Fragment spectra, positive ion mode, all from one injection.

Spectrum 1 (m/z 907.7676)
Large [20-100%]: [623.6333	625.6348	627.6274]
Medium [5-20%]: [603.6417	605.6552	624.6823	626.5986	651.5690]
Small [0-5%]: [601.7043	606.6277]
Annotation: Composition C57H104NaO6+; not identified further. This scan alone may not settle the call. It comes off at 1705 s.

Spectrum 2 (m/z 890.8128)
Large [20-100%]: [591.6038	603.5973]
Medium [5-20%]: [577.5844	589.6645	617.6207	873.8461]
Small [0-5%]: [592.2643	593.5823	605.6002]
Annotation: Best ion formula, uncertain: C56H108NO6+. This scan alone may not settle the call. (p = 0.69). It comes off at 1712 s.

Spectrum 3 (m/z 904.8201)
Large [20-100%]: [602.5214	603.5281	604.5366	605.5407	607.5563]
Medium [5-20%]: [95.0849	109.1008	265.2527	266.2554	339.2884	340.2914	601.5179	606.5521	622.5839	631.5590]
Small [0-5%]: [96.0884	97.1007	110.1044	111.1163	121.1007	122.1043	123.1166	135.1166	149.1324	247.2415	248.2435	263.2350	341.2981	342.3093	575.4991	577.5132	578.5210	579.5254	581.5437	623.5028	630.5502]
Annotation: Best ion formula, uncertain: C57H108NO6+. What was isolated is the M+2 isotope of that ion. It comes off at 1708 s.

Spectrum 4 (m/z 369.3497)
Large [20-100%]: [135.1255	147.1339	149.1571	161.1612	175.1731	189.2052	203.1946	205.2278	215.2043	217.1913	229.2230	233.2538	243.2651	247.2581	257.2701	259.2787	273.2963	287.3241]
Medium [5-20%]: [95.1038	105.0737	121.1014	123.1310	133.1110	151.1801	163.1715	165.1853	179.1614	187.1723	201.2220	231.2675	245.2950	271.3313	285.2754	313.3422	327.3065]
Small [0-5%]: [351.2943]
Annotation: Best ion formula, uncertain: C27H45+. This scan alone may not settle the call. Much of the strong signal is not assigned to this ion. It comes off at 1706 s.

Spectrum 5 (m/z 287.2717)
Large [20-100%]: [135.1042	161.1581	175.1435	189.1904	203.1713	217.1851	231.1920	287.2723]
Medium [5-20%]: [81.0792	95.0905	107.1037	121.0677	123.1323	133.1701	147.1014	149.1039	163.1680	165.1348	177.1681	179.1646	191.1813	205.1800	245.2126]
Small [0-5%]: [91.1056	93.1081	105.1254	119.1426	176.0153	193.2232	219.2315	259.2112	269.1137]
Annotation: Composition C21H35+; not identified further. This scan alone may not settle the call. Much of the strong signal is not assigned to this ion. It comes off at 1717 s.

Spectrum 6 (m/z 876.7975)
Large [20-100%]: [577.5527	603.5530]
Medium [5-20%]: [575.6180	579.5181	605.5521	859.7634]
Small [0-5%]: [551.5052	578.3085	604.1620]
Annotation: Fragments: 603.5530 C36H75O6+, 577.5527 C38H73O3+. Best ion formula, uncertain: C55H106NO6+. It comes off at 1708 s.

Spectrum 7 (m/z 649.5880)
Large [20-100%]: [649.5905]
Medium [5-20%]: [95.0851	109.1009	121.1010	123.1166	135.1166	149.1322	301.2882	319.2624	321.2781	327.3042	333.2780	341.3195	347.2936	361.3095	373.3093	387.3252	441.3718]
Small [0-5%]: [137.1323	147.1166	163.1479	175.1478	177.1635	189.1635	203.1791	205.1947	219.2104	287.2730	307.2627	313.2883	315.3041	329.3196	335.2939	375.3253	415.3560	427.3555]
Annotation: Peaks explained: 373.3093 C25H41O2+, 361.3095 C24H41O2+, 333.2780 C22H37O2+. A weak lead: CE 18:2, C45H76O2, [M+H]+. (p = 0.51). It comes off at 1719 s.

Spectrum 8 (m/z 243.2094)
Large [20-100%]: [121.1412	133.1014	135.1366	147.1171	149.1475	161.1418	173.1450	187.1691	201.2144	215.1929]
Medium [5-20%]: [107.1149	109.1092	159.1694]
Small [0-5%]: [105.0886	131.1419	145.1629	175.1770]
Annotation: Fragments with one fitting formula: 147.1171 C11H15+, 133.1014 C10H13+. It comes off at 1715 s.

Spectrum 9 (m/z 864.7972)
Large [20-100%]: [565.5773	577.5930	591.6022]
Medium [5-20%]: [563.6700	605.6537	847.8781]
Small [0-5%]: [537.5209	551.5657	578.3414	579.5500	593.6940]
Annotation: Composition C54H106NO6+; not identified further. This scan alone may not settle the call. It comes off at 1706 s.

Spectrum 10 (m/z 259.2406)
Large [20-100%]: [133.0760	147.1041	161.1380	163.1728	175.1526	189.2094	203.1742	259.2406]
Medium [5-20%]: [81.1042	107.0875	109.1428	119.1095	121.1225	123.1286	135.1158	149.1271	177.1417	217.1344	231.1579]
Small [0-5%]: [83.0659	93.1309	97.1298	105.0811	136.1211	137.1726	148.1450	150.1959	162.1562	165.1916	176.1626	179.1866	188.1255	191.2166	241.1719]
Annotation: Composition C19H31+; not identified further. This scan alone may not settle the call. Much of the strong signal is not assigned to this ion. It comes off at 1719 s.

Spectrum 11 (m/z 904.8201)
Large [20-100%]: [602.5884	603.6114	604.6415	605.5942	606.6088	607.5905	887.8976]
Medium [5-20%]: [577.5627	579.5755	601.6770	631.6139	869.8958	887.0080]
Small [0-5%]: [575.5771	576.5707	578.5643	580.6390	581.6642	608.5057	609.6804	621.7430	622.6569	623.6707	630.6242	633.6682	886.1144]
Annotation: Best ion formula, uncertain: C57H108NO6+. What was isolated is the M+2 isotope of that ion. It comes off at 1708 s.

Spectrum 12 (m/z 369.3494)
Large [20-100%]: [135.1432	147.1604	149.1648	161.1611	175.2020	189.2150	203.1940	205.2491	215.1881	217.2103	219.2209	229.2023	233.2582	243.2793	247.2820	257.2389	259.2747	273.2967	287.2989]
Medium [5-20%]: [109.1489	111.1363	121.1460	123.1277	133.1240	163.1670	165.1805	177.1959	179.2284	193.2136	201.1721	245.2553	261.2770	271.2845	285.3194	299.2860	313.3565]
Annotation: Best ion formula, uncertain: C27H45+. This scan alone may not settle the call. Much of the strong signal is not assigned to this ion. It comes off at 1714 s.

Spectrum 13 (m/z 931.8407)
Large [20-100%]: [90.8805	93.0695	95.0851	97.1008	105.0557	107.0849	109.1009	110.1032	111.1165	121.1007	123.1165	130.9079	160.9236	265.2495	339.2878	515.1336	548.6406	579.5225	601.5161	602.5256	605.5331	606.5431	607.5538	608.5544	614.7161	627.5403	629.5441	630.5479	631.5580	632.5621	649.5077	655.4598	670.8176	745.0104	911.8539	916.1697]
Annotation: Fragments with one fitting formula: 123.1165 C9H15+, 121.1007 C9H13+, 111.1165 C8H15+, 109.1009 C8H13+, 107.0849 C8H11+, 97.1008 C7H13+, 95.0851 C7H11+, 93.0695 C7H9+. It comes off at 1710 s.

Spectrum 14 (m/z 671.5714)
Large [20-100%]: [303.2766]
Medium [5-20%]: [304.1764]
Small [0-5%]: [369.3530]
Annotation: Composition C45H76NaO2+; not identified further. This scan alone may not settle the call. Much of the strong signal is not assigned to this ion. It comes off at 1711 s.

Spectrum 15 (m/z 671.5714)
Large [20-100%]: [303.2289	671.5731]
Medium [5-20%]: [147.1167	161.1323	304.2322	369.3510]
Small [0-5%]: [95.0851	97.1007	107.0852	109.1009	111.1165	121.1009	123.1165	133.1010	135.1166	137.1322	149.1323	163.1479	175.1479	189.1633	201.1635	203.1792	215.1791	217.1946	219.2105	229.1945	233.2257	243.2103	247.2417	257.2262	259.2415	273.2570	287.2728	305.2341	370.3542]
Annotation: Assigned ions: 369.3510 C27H45+, 303.2289 C18H32NaO2+. A weak lead: CE 18:2, C45H76O2, [M+Na]+. (p = 0.57). It comes off at 1711 s.

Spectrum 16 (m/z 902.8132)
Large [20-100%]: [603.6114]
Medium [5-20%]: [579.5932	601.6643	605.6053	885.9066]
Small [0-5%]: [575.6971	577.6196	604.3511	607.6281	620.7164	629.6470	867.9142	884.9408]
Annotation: Composition C57H108NO6+; not identified further. It comes off at 1713 s.

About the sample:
Source: Homo sapiens
Instrument: LTQ Velos ETD
Clinical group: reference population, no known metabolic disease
Method: LC-MS/MS lipidomics positive mode
Material: blood plasma
Project: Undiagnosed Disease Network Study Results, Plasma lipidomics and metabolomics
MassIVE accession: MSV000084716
